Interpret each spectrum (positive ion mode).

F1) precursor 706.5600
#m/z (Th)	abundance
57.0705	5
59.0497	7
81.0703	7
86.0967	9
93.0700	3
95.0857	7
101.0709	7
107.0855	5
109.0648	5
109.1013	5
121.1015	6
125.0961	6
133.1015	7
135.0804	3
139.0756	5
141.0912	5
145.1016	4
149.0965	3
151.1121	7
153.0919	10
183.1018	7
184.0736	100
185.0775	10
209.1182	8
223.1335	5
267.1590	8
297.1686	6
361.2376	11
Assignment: Low-mass fragments fit 151.1121 C10H15O+, 141.0912 C8H13O2+, 109.1013 C8H13+, 107.0855 C8H11+, 101.0709 C4H9N2O+, 95.0857 C7H11+, 86.0967 C5H12N+, 81.0703 C6H9+, 59.0497 C3H7O+. Formula: undetermined. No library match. Observed at 7.0 min.

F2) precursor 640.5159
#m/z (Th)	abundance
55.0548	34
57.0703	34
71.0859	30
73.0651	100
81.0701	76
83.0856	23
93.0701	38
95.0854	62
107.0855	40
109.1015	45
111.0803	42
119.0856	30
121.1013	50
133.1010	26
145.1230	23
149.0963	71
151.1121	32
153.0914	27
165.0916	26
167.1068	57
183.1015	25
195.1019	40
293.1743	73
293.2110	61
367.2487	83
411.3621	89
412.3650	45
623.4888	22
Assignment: Tentative composition C37H70NO7+. This ion alone may not settle the call. (p = 0.60). Observed at 7.0 min.
Peaks: 55.0548 = C4H7+; 57.0703 = C4H9+; 71.0859 = C5H11+; 73.0651 = C4H9O+; 81.0701 = C6H9+; 83.0856 = C6H11+; 93.0701 = C7H9+; 95.0854 = C7H11+; 107.0855 = C8H11+; 109.1015 = C8H13+; 111.0803 = C7H11O+; 119.0856 = C9H11+; 145.1230 = C8H17O2+; 149.0963 = C10H13O+; 151.1121 = C10H15O+; 153.0914 = C9H13O2+; 165.0916 = C10H13O2+; 167.1068 = C10H15O2+; 183.1015 = C10H15O3+; 195.1019 = C11H15O3+; 293.1743 = C17H25O4+; 293.2110 = C18H29O3+; 367.2487 = C21H35O5+; 623.4888 = C37H67O7+ (loss of NH3)

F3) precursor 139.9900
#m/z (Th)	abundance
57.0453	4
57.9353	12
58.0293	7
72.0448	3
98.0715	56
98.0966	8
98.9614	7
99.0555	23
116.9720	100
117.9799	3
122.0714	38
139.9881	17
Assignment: Formula: undetermined. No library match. Observed at 7.0 min.

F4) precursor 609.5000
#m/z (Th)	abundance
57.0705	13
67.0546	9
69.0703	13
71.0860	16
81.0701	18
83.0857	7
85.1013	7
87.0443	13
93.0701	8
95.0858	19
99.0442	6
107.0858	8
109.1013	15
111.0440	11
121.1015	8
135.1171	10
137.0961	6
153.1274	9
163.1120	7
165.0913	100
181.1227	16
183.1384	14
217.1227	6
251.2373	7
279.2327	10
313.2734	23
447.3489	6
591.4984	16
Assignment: Low-mass fragments fit 163.1120 C11H15O+, 153.1274 C10H17O+, 137.0961 C9H13O+, 135.1171 C10H15+, 111.0440 C6H7O2+, 109.1013 C8H13+, 107.0858 C8H11+, 99.0442 C5H7O2+, 95.0858 C7H11+, 93.0701 C7H9+, 87.0443 C4H7O2+, 85.1013 C6H13+, 83.0857 C6H11+, 81.0701 C6H9+, 71.0860 C5H11+, 69.0703 C5H9+, 67.0546 C5H7+, 57.0705 C4H9+. Ranked ion formulas (unconfirmed): C37H70O4P+ (score 0.18, explains 95%); C39H65N2O3+ (score 0.18, explains 95%). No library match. Observed at 7.0 min.

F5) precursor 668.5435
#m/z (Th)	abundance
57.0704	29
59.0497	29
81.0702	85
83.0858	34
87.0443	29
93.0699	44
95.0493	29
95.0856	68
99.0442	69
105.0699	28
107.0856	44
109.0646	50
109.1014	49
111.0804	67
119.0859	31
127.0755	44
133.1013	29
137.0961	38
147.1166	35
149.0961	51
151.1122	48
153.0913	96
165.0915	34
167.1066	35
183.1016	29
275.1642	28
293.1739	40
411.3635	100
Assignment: Low-mass fragments fit 165.0915 C10H13O2+, 151.1122 C10H15O+, 149.0961 C10H13O+, 147.1166 C11H15+, 137.0961 C9H13O+, 127.0755 C7H11O2+, 119.0859 C9H11+, 111.0804 C7H11O+, 109.1014 C8H13+, 107.0856 C8H11+, 105.0699 C8H9+, 99.0442 C5H7O2+, 95.0856 C7H11+, 95.0493 C6H7O+, 93.0699 C7H9+, 87.0443 C4H7O2+, 83.0858 C6H11+, 81.0702 C6H9+, 59.0497 C3H7O+, 57.0704 C4H9+. Ranked ion formulas (unconfirmed): C39H74NO7+ (score 0.31, explains 93%). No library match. Observed at 6.9 min.

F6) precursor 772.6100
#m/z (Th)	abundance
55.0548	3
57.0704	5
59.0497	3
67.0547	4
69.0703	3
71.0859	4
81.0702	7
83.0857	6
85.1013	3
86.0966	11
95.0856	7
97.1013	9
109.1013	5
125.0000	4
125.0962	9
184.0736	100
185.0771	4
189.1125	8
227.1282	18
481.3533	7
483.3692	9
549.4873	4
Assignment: Low-mass fragments fit 97.1013 C7H13+, 95.0856 C7H11+, 86.0966 C5H12N+, 83.0857 C6H11+, 81.0702 C6H9+, 57.0704 C4H9+. Formula: undetermined. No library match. Observed at 7.1 min.

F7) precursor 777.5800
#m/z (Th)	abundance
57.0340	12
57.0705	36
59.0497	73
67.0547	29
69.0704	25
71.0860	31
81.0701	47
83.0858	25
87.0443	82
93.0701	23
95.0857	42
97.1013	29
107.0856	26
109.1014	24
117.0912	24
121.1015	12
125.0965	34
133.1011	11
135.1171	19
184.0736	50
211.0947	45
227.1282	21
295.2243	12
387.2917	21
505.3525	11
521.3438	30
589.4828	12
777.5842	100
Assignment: Low-mass fragments fit 135.1171 C10H15+, 117.0912 C6H13O2+, 109.1014 C8H13+, 107.0856 C8H11+, 97.1013 C7H13+, 95.0857 C7H11+, 93.0701 C7H9+, 87.0443 C4H7O2+, 83.0858 C6H11+, 81.0701 C6H9+, 71.0860 C5H11+, 69.0704 C5H9+, 67.0547 C5H7+, 59.0497 C3H7O+, 57.0705 C4H9+, 57.0340 C3H5O+. Formula: undetermined. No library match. Observed at 7.1 min.

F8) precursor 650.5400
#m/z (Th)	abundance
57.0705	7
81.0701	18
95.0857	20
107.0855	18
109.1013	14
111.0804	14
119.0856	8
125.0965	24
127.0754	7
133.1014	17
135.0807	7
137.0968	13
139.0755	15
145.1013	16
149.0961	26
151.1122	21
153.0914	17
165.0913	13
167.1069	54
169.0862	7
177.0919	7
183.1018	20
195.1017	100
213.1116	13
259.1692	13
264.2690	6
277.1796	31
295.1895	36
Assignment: Low-mass fragments fit 153.0914 C9H13O2+, 151.1122 C10H15O+, 149.0961 C10H13O+, 145.1013 C11H13+, 137.0968 C9H13O+, 127.0754 C7H11O2+, 119.0856 C9H11+, 111.0804 C7H11O+, 109.1013 C8H13+, 107.0855 C8H11+, 95.0857 C7H11+, 81.0701 C6H9+, 57.0705 C4H9+. Formula: undetermined. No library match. Observed at 7.0 min.

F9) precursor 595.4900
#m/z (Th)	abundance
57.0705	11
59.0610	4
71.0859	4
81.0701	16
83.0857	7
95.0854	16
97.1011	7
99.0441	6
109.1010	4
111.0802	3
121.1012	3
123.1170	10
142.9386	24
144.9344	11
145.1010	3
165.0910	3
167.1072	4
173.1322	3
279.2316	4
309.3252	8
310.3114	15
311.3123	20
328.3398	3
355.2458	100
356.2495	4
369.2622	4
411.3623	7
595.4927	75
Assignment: Low-mass fragments fit 123.1170 C9H15+, 99.0441 C5H7O2+, 97.1011 C7H13+, 95.0854 C7H11+, 83.0857 C6H11+, 81.0701 C6H9+, 57.0705 C4H9+. Formula: undetermined. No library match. Observed at 6.9 min.

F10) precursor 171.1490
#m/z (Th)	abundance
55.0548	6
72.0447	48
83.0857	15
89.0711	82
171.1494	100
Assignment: Ion C9H19N2O+, likely [M+H]+ of C9H18N2O; structure open. (p = 0.90). Observed at 7.1 min.
Peaks: 55.0548 = C4H7+; 72.0447 = C3H6NO+ (loss of C6H13N); 83.0857 = C6H11+ (loss of C3H8N2O); 89.0711 = C3H9N2O+ (loss of C6H10); 171.1494 = C9H19N2O+ precursor
Ranked candidates for C9H18N2O [M+H]+: 28% 3-Cyclohexyl-1,1-dimethylurea, CN(C)C(=O)NC1CCCCC1; 72% not listed

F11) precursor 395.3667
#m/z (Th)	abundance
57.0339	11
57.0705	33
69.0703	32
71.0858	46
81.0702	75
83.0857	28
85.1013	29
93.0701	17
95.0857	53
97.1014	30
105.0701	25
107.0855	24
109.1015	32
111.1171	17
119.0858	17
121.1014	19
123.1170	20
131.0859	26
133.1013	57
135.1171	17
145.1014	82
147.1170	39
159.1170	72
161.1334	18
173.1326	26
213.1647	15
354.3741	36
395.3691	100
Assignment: Ion C29H47+, likely [M+H-2H2O]+ of C29H50O2; structure open. Likely class: Steroids and steroid derivatives. (p = 0.86). Observed at 7.1 min.
Peaks: 57.0705 = C4H9+; 69.0703 = C5H9+; 71.0858 = C5H11+; 81.0702 = C6H9+; 83.0857 = C6H11+; 85.1013 = C6H13+; 93.0701 = C7H9+; 95.0857 = C7H11+; 97.1014 = C7H13+; 105.0701 = C8H9+; 107.0855 = C8H11+; 109.1015 = C8H13+; 111.1171 = C8H15+; 119.0858 = C9H11+; 123.1170 = C9H15+; 131.0859 = C10H11+; 135.1171 = C10H15+; 145.1014 = C11H13+; 147.1170 = C11H15+; 159.1170 = C12H15+; 161.1334 = C12H17+; 173.1326 = C13H17+; 213.1647 = C16H21+; 395.3691 = C29H47+ precursor

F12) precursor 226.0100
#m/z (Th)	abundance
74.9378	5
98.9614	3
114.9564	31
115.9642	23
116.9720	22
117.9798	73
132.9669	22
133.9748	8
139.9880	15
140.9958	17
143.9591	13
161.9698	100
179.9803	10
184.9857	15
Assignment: Likely inorganic or metal-containing ion. (p = 0.80). Observed at 7.0 min.

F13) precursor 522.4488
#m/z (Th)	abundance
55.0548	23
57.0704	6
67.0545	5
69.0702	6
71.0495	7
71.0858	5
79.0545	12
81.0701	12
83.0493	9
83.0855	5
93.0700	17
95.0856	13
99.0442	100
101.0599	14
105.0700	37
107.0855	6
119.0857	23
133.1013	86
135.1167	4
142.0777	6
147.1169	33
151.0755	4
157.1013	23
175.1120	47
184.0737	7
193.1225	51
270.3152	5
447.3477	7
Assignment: Low-mass fragments fit 157.1013 C12H13+, 147.1169 C11H15+, 119.0857 C9H11+, 107.0855 C8H11+, 105.0700 C8H9+, 101.0599 C5H9O2+, 99.0442 C5H7O2+, 95.0856 C7H11+, 93.0700 C7H9+, 83.0493 C5H7O+, 81.0701 C6H9+, 79.0545 C6H7+, 71.0495 C4H7O+, 69.0702 C5H9+, 67.0545 C5H7+, 57.0704 C4H9+, 55.0548 C4H7+. Formula: undetermined. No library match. Observed at 6.9 min.

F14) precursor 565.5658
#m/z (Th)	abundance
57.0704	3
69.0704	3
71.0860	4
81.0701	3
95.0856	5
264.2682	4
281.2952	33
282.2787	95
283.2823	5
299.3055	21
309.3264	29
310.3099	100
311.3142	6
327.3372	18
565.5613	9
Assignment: Likely N-[2-(hexadecanoylamino)ethyl]octadecanamide, CCCCCCCCCCCCCCCCCC(=O)NCCNC(=O)CCCCCCCCCCCCCCC or a close isomer (C36H72N2O2, [M+H]+). Likely class: Fatty Acyls. (p = 0.73). Observed at 7.0 min.
Peaks: 95.0856 = C7H11+; 281.2952 = C18H37N2+; 282.2787 = C18H36NO+; 299.3055 = C18H39N2O+; 309.3264 = C20H41N2+; 310.3099 = C20H40NO+; 327.3372 = C20H43N2O+; 565.5613 = C36H73N2O2+ precursor
Ranked candidates for C36H72N2O2 [M+H]+: 73% N-[2-(hexadecanoylamino)ethyl]octadecanamide, CCCCCCCCCCCCCCCCCC(=O)NCCNC(=O)CCCCCCCCCCCCCCC; 27% not listed

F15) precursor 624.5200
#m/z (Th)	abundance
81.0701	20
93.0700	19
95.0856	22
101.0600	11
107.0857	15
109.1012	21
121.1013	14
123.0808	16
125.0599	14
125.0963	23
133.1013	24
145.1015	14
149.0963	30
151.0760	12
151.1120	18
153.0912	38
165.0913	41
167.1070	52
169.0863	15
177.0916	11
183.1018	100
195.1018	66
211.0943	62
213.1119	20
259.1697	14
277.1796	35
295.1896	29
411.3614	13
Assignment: Tentative composition C37H70NO6+. (p = 0.52). Observed at 6.9 min.
Peaks: 81.0701 = C6H9+; 93.0700 = C7H9+; 95.0856 = C7H11+; 101.0600 = C5H9O2+; 107.0857 = C8H11+; 109.1012 = C8H13+; 125.0599 = C7H9O2+; 145.1015 = C11H13+; 149.0963 = C10H13O+; 151.0760 = C9H11O2+; 151.1120 = C10H15O+; 153.0912 = C9H13O2+; 165.0913 = C10H13O2+; 167.1070 = C10H15O2+; 169.0863 = C9H13O3+; 177.0916 = C11H13O2+; 183.1018 = C10H15O3+; 195.1018 = C11H15O3+; 213.1119 = C11H17O4+; 259.1697 = C17H23O2+; 277.1796 = C17H25O3+; 295.1896 = C17H27O4+

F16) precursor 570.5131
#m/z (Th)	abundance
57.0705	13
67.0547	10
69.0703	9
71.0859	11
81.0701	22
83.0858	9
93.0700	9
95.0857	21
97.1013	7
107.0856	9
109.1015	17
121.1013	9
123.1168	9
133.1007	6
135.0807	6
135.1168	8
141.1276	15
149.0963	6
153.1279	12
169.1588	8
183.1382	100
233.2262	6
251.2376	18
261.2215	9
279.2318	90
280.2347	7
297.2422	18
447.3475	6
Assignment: Low-mass fragments fit 169.1588 C11H21O+, 153.1279 C10H17O+, 149.0963 C10H13O+, 141.1276 C9H17O+, 135.1168 C10H15+, 123.1168 C9H15+, 109.1015 C8H13+, 107.0856 C8H11+, 97.1013 C7H13+, 95.0857 C7H11+, 93.0700 C7H9+, 83.0858 C6H11+, 81.0701 C6H9+, 71.0859 C5H11+, 69.0703 C5H9+, 67.0547 C5H7+, 57.0705 C4H9+. Formula: undetermined. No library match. Observed at 7.0 min.

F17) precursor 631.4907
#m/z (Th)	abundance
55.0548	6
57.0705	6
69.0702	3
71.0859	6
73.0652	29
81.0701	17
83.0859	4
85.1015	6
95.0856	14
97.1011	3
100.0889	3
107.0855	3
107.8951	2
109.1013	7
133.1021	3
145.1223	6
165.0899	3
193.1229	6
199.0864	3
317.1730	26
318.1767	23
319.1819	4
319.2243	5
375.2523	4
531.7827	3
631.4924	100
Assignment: Tentative composition C37H68NaO6+. Observed at 7.0 min.
Peaks: 55.0548 = C4H7+; 57.0705 = C4H9+; 69.0702 = C5H9+; 71.0859 = C5H11+; 73.0652 = C4H9O+; 81.0701 = C6H9+; 83.0859 = C6H11+; 85.1015 = C6H13+; 95.0856 = C7H11+; 97.1011 = C7H13+; 107.0855 = C8H11+; 109.1013 = C8H13+; 145.1223 = C8H17O2+; 193.1229 = C12H17O2+; 317.1730 = C17H26NaO4+; 319.2243 = C18H32NaO3+; 375.2523 = C21H36NaO4+; 631.4924 = C37H68NaO6+ precursor

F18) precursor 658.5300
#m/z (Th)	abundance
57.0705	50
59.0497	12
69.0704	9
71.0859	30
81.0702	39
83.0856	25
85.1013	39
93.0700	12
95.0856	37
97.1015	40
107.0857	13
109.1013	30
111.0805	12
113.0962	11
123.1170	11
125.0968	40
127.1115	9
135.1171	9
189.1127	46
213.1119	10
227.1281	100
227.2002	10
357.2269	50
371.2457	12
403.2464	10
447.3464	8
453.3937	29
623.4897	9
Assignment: Low-mass fragments fit 135.1171 C10H15+, 123.1170 C9H15+, 113.0962 C7H13O+, 111.0805 C7H11O+, 109.1013 C8H13+, 107.0857 C8H11+, 97.1015 C7H13+, 95.0856 C7H11+, 93.0700 C7H9+, 85.1013 C6H13+, 83.0856 C6H11+, 81.0702 C6H9+, 71.0859 C5H11+, 69.0704 C5H9+, 59.0497 C3H7O+, 57.0705 C4H9+. Formula: undetermined. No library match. Observed at 6.9 min.

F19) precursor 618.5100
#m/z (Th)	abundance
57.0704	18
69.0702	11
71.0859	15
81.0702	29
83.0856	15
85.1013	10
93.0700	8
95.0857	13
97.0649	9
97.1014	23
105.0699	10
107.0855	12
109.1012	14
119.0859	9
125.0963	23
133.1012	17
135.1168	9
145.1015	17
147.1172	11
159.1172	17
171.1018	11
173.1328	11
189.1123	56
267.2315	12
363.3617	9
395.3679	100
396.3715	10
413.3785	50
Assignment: Ion C38H68NO5+, likely [M+NH4]+ of C38H64O5; structure open. (p = 0.76). Observed at 6.9 min.
Peaks: 57.0704 = C4H9+; 69.0702 = C5H9+; 71.0859 = C5H11+; 81.0702 = C6H9+; 83.0856 = C6H11+; 85.1013 = C6H13+; 93.0700 = C7H9+; 95.0857 = C7H11+; 97.0649 = C6H9O+; 97.1014 = C7H13+; 105.0699 = C8H9+; 107.0855 = C8H11+; 109.1012 = C8H13+; 119.0859 = C9H11+; 135.1168 = C10H15+; 145.1015 = C11H13+; 147.1172 = C11H15+; 159.1172 = C12H15+; 171.1018 = C9H15O3+; 173.1328 = C13H17+; 189.1123 = C9H17O4+; 267.2315 = C17H31O2+; 363.3617 = C25H47O+; 395.3679 = C29H47+; 413.3785 = C29H49O+

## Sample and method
Source: Homo sapiens
Instrument: Q Exactive
Clinical group: healthy
Extract: ethanol-water (9:1)
Method: C18 positive ESI, Q Exactive
Material: oral cavity
Title: Amerindians UrbanizationGradient
Accession: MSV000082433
